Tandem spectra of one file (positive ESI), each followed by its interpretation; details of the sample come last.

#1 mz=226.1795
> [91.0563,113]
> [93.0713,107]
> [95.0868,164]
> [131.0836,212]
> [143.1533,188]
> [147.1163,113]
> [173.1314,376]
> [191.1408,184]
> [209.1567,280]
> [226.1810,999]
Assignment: The ion is C13H24NO2+. A better scan would help confirm this. Elutes at 3.1 min.

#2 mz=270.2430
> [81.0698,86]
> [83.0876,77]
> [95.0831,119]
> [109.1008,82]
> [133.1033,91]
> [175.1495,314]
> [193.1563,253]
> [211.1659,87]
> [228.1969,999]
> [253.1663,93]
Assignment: Losses from the precursor: C3H6 to 228.1969. Fragments with one fitting formula: 109.1008 C8H13+, 81.0698 C6H9+. No confident formula. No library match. Elutes at 3.1 min.

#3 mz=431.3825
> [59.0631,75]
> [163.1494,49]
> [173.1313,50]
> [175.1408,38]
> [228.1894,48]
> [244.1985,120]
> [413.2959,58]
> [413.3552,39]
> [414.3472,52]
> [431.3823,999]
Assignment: No confident formula. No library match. Elutes at 3.1 min.

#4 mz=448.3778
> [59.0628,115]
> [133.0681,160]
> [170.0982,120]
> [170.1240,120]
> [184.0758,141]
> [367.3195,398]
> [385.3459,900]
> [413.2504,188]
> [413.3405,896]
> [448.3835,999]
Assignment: Losses from the precursor: H2O + NH3 to 413.3405. Candidate ion formulas, none certain: C28H50NO3+, score 0.69. Top candidate: [M+H]+ of C28H49NO3. Under C28H50NO3+: assigned ions: 413.3405 C28H45O2+, 385.3459 C27H45O+, 367.3195 C23H43O3+. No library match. Elutes at 3.1 min.

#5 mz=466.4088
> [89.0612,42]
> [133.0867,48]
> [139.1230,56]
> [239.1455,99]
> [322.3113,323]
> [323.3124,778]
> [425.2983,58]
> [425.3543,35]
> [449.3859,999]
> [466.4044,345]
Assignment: The ion is C25H56NO6+. A better scan would help confirm this. Elutes at 3.1 min.

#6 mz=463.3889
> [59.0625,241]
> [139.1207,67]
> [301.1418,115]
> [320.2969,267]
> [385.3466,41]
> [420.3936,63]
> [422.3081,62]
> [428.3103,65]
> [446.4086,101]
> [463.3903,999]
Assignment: No confident formula. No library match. Elutes at 3.1 min.

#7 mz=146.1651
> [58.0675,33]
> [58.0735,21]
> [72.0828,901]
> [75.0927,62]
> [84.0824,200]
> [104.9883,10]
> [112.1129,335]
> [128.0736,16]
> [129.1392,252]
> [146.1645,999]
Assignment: The ion is C7H20N3+. A better scan would help confirm this. Much of the strong signal is not assigned to this ion. Elutes at 3.1 min.

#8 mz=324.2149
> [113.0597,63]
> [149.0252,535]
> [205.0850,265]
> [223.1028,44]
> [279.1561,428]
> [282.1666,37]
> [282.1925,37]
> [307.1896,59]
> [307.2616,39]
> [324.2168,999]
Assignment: Tentative composition C18H30NO4+. A better scan would help confirm this. Elutes at 3.1 min.

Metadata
Sample origin: Homo sapiens
Dose: 200 uM
Material: cells
Time: 24 hours
Medium: delipidated serum DMEM
Strain: HuH-7_Lok
Treatment: BSA-oleic acid
Genotype: LOC antisense knockdown
Method: positive mode QTOF
Study: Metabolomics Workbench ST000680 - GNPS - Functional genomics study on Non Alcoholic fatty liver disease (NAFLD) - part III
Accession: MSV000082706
